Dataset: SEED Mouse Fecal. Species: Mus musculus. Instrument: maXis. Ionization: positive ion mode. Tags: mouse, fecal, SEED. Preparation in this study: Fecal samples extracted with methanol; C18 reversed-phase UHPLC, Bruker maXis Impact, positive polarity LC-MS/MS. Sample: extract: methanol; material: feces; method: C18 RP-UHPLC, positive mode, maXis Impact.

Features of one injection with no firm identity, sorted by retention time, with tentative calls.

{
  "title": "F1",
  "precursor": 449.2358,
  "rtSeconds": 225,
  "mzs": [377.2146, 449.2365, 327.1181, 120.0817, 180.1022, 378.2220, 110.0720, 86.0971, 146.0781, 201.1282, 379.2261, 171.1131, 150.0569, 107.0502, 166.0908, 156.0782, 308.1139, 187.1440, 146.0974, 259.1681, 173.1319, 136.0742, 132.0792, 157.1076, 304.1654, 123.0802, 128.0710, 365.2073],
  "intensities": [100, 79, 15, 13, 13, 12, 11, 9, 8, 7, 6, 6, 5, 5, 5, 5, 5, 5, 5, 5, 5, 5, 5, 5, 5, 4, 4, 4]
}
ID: Low-mass fragments fit 171.1131 C8H15N2O2+, 86.0971 C5H12N+.

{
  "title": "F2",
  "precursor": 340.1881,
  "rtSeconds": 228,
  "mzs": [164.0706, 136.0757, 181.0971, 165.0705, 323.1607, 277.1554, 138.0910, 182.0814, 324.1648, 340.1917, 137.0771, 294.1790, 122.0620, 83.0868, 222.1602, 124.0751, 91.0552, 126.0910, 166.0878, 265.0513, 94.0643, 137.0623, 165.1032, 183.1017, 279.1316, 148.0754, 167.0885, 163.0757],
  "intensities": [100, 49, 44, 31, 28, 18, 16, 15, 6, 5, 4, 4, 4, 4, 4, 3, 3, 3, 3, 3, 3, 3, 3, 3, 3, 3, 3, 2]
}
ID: Precursor loses NH3 to 323.1607. Tentative composition C16H26N3O5+. This scan alone may not settle the call.

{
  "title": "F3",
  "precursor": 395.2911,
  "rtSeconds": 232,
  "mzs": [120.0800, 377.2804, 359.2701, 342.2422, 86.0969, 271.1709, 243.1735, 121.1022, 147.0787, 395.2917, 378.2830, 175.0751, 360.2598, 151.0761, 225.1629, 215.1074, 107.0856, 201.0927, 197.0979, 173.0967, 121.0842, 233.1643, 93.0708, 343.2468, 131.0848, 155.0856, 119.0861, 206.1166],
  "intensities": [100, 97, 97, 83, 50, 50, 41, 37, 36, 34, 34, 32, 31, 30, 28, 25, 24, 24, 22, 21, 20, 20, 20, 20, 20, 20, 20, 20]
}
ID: Precursor loses H2O to 377.2804, 2 H2O to 359.2701. C22H39N2O4+; most likely C22H38N2O4 as [M+H]+. No structure assigned.
Structure candidates for C22H38N2O4 [M+H]+, most likely first: CCCCCC(O)C=CC1C(O)CC(=O)C1CC=CCC(=O)NCCCCN (in silico): 10% | other: 90%

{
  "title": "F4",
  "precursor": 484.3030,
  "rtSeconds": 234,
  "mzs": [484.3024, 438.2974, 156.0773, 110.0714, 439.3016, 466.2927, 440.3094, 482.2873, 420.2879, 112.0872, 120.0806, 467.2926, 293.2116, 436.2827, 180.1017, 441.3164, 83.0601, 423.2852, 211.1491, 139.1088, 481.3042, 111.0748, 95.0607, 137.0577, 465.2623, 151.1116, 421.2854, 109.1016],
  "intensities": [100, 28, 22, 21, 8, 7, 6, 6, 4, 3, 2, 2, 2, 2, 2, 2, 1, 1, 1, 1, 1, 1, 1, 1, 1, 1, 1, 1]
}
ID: Precursor loses H2O to 466.2927, CH2O2 to 438.2974, CH2O2 + H2O to 420.2879. Low-mass fragments fit 120.0806 C8H10N+, 110.0714 C5H8N3+, 83.0601 C4H7N2+. Commonly read as 110.0714 (histidine immonium), though other structures fit. Formula candidates: C24H42N3O7+ (72% of fragment height). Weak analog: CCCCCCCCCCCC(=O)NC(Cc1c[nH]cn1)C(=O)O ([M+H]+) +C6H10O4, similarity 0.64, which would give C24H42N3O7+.

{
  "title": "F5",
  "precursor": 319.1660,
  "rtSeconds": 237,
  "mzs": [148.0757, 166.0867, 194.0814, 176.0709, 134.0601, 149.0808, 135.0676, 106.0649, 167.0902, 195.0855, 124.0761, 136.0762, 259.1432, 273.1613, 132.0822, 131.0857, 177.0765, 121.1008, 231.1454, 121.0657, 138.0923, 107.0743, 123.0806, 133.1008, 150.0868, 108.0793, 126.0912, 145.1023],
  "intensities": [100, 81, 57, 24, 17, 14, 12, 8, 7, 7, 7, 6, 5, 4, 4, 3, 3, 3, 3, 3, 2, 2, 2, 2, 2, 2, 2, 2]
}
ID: C17H23N2O4+; most likely C17H22N2O4 as [M+H]+. No structure assigned.

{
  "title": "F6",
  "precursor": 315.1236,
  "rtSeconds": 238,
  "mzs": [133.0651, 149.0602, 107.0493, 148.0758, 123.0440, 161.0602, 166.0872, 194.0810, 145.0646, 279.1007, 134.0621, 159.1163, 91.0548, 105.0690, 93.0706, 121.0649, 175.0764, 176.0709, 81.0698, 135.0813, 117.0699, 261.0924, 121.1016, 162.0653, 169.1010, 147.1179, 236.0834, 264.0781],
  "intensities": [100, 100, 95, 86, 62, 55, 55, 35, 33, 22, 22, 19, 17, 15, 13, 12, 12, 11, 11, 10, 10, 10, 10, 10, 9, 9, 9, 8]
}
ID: Tentatively 5-Hydroxyenterolactone, O=C1OCC(Cc2cccc(O)c2)C1Cc1cc(O)cc(O)c1 or a related isomer (C18H18O5, [M+H]+).
Structure candidates for C18H18O5 [M+H]+, most likely first: 5-Hydroxyenterolactone, O=C1OCC(Cc2cccc(O)c2)C1Cc1cc(O)cc(O)c1: 15% | 4-Hydroxyenterolactone, O=C1OCC(Cc2cccc(O)c2)C1Cc1ccc(O)c(O)c1: 5% | 7-Hydroxyenterolactone, O=C1OCC(Cc2cccc(O)c2)C1C(O)c1cccc(O)c1: 5% | 2-Hydroxyenterolactone, O=C1OCC(Cc2cccc(O)c2)C1Cc1cccc(O)c1O: 5% | 6'-Hydroxyenterolactone, O=C1OCC(Cc2cc(O)ccc2O)C1Cc1cccc(O)c1: 4% | other: 66%

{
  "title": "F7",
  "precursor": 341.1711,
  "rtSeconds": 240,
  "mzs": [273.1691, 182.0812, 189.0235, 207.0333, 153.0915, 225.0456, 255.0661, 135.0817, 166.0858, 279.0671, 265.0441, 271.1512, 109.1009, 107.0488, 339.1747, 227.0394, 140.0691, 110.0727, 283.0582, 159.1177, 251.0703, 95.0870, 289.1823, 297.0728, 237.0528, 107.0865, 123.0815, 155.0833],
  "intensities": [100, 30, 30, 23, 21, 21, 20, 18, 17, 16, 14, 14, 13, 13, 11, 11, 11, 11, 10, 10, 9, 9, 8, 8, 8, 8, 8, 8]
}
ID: C16H25N2O6+; most likely C16H24N2O6 as [M+H]+. No structure assigned. This scan alone may not settle the call.

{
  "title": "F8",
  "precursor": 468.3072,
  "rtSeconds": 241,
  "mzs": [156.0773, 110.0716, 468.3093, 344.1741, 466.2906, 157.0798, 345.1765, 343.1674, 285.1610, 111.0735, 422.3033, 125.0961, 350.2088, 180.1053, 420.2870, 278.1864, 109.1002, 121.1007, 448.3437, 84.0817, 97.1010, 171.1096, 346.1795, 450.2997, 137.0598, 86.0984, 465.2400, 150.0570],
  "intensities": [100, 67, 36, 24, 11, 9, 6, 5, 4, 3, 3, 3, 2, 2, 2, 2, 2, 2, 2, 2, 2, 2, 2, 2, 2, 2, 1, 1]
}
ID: Tentative composition C24H42N3O6+.

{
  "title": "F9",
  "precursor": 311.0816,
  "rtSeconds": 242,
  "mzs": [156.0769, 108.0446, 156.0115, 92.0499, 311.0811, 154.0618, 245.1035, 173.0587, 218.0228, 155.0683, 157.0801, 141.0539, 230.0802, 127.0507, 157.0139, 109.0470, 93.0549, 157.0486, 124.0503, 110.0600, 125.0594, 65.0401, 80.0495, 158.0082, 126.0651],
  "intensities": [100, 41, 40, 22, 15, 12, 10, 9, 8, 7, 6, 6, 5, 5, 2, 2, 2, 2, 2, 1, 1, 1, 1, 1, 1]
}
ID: [M+H]+ of C12H14N4O4S, probably Sulfadimethoxine, COc1cc(NS(=O)(=O)c2ccc(N)cc2)nc(OC)n1. Likely class: Benzene and substituted derivatives.
Structure candidates for C12H14N4O4S [M+H]+, most likely first: Sulfadimethoxine, COc1cc(NS(=O)(=O)c2ccc(N)cc2)nc(OC)n1: 79% | sulphamoprine, COc1cc(OC)nc(NS(=O)(=O)c2ccc(N)cc2)n1: 9% | Sulfadoxine, COc1ncnc(NS(=O)(=O)c2ccc(N)cc2)c1OC: 5% | other: 7%

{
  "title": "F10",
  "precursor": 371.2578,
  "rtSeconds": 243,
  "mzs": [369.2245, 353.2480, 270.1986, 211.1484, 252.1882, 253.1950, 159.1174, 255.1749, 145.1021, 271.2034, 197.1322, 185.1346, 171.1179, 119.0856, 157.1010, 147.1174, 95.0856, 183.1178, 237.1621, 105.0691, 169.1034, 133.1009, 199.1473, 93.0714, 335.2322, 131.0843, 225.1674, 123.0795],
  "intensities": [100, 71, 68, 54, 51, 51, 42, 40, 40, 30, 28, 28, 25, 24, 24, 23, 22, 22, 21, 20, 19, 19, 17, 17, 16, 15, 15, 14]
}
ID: Precursor loses H2O to 353.2480. Composition C24H35O3+; not identified further. Likely class: Steroids and steroid derivatives.

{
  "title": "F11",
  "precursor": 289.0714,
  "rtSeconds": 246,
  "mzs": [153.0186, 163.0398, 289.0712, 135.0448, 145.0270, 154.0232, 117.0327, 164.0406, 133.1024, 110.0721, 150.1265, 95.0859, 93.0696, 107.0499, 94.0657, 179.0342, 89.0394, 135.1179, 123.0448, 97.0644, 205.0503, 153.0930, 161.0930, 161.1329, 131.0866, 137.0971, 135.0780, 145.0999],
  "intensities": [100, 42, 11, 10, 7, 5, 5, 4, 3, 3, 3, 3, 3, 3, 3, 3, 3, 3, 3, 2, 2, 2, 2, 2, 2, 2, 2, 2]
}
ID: [M+H]+ of C15H12O6; probably Eriodictyol, O=C1CC(c2ccc(O)c(O)c2)Oc2cc(O)cc(O)c21 or a near isomer.
Structure candidates for C15H12O6 [M+H]+, most likely first: Eriodictyol, O=C1CC(c2ccc(O)c(O)c2)Oc2cc(O)cc(O)c21: 44% | 2',3,4,4',6'-pentahydroxychalcone, O=C(C=Cc1ccc(O)c(O)c1)c1c(O)cc(O)cc1O: 22% | other: 34%

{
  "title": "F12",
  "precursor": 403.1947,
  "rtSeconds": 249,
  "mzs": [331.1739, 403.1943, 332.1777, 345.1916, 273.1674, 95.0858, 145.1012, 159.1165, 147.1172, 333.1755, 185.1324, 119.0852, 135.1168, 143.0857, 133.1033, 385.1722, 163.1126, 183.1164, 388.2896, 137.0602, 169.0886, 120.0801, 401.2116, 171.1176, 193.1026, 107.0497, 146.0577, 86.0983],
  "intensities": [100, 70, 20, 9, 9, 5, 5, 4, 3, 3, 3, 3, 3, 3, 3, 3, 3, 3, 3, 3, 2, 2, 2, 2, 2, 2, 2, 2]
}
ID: C17H32NaO9+; most likely C17H32O9 as [M+Na]+. No structure assigned.
Structure candidates for C17H32O9 [M+Na]+, most likely first: C=CCOCCOCCOCCOCCOCCOCCOCC(=O)O: 21% | C=COCCOCCOCCOCCOCCOCCOCCC(=O)O: 13% | C=CC(=O)OCCOCCOCCOCCOCCOCCOCCO: 4% | other: 62%

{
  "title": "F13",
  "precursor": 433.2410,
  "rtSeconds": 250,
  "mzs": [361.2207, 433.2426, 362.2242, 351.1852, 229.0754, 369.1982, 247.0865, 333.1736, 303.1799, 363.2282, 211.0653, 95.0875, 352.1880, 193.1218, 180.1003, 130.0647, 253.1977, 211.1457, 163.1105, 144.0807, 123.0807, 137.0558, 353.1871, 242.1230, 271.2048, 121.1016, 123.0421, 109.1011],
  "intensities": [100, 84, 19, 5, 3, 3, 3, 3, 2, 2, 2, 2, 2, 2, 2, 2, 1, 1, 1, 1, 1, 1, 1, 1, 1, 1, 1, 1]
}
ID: C19H38NaO9+; most likely C19H38O9 as [M+Na]+. No structure assigned.
Structure candidates for C19H38O9 [M+Na]+, most likely first: CCCCOCCOCCOCCOCCOCCOCCOCCC(=O)O: 23% | other: 77%

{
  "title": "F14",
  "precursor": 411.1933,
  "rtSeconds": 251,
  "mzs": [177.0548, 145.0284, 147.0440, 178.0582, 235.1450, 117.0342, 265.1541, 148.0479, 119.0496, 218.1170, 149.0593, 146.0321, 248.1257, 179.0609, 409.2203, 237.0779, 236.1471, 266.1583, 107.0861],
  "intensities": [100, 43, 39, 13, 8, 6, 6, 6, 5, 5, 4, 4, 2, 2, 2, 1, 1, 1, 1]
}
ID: [M+H]+ of C23H26N2O5, probably COc1cc(C=CC(=O)NCCCCNC(=O)C=Cc2ccc(O)cc2)ccc1O. Likely class: Cinnamic acids and derivatives.
Structure candidates for C23H26N2O5 [M+H]+, most likely first: COc1cc(C=CC(=O)NCCCCNC(=O)C=Cc2ccc(O)cc2)ccc1O: 72% | Coumaroyl feruloylputrescine, COc1cc(C=CC(=O)N(CCCCN)C(=O)C=Cc2ccc(O)cc2)ccc1O: 4% | other: 24%

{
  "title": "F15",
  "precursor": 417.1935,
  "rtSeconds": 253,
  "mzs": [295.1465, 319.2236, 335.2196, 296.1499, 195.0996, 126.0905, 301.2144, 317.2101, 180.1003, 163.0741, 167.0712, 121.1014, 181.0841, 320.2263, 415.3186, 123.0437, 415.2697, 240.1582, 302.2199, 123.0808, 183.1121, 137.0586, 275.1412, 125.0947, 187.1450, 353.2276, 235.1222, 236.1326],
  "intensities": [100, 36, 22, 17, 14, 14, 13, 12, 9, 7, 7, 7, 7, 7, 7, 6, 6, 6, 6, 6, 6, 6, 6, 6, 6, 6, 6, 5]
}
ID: Low-mass fragments fit 123.0808 C8H11O+, 121.1014 C9H13+.

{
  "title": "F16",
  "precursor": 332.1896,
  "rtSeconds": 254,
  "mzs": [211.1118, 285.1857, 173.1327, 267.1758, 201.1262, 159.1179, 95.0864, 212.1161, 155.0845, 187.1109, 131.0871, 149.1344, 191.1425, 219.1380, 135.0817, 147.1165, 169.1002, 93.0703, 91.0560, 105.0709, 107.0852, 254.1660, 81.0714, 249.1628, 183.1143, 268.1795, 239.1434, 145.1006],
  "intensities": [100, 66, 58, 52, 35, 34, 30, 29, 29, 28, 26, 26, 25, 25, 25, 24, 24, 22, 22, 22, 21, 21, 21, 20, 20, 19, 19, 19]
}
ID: Tentative composition C16H30NO4S+. This scan alone may not settle the call.

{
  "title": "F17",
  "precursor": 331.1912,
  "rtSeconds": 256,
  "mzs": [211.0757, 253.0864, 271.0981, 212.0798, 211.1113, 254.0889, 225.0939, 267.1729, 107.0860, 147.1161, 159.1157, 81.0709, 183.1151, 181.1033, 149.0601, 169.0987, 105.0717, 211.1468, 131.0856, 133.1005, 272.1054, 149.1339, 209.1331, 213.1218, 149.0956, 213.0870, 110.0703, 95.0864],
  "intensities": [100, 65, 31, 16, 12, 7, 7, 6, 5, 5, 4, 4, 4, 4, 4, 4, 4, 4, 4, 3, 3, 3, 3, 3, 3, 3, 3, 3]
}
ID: Tentative composition C20H27O4+. This scan alone may not settle the call. Much of the strong signal is not assigned to this ion.

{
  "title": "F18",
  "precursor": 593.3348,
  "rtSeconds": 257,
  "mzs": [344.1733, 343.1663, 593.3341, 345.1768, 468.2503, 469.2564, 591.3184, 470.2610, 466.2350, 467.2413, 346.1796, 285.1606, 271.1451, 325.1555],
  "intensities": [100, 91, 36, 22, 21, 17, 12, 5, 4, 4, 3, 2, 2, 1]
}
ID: C33H45N4O6+; most likely C33H44N4O6 as [M+H]+. No structure assigned.
Structure candidates for C33H44N4O6 [M+H]+, most likely first: CCC1=C(C)C(Cc2[nH]c(C=C3N=C(CC4NC(=O)C(C)C4CC)C(C)=C3CCC(=O)O)c(CCC(=O)O)c2C)NC1=O (in silico): 16% | other: 84%

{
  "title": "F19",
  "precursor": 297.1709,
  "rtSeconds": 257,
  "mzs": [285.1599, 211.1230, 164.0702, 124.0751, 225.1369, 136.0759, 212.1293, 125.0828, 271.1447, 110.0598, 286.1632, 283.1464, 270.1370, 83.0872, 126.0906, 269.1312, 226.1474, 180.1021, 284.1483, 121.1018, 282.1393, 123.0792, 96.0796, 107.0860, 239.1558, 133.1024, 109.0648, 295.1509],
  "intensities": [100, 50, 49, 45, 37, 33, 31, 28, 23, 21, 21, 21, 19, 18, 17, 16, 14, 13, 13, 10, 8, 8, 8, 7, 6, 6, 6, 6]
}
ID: Low-mass fragments fit 136.0759 C8H10NO+, 121.1018 C9H13+, 109.0648 C7H9O+, 107.0860 C8H11+. Commonly read as 136.0759 (tyrosine immonium), though other structures fit.
